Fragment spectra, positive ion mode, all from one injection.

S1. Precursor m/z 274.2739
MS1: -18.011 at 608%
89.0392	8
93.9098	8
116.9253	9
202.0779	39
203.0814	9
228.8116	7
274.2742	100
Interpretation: Best ion formula, uncertain: C16H36NO2+. Elutes at 29.6 min. CE 23.

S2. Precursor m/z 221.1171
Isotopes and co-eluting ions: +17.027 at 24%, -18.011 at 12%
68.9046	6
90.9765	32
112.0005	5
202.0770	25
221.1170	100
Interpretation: Best ion formula, uncertain: C13H17O3+. Possibly formed in the source. Elutes at 29.6 min. CE 23.

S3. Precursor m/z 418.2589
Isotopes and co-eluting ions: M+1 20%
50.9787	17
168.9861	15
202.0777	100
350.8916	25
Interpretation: Best ion formula, uncertain: C24H36NO5+. Elutes at 29.5 min. CE 23.

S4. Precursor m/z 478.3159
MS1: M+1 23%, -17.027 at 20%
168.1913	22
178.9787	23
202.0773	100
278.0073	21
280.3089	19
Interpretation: Tentative formulas, best first: C27H44NO6+ 0.19. Elutes at 29.6 min. CE 23.

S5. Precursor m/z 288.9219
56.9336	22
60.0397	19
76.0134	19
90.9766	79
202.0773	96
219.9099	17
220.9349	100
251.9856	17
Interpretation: Likely inorganic or metal-containing ion. A better scan would help confirm this. Elutes at 29.6 min. CE 23.

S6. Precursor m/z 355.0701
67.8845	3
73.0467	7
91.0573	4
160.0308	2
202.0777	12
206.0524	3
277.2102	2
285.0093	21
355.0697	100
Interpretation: Likely siloxane background ion. Elutes at 29.6 min. CE 23.

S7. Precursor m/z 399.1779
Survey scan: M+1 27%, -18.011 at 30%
84.9887	2	CH2NaO3+
202.0777	10
290.1460	2
399.1776	100	precursor
Interpretation: Best ion formula, uncertain: C21H28NaO6+. Elutes at 29.6 min. CE 23.

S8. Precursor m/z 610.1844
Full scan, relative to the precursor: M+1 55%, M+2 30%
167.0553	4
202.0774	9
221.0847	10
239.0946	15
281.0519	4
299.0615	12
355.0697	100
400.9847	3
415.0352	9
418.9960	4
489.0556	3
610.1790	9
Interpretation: Likely siloxane background ion. Elutes at 29.6 min. CE 23.

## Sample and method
Organism: Homo sapiens
Mass spectrometer: Thermo Orbitrap Exploris 240
This injection: treatment: HCMV infection (TB40/E-GFP); time: 24 hours post infection; strain: HFF-hTERT fibroblasts; material: cultured fibroblast cells; chromatography: Reversed phase; Phenomenex Kinetex C18 (100 x 2.1mm,2.6um)
Project: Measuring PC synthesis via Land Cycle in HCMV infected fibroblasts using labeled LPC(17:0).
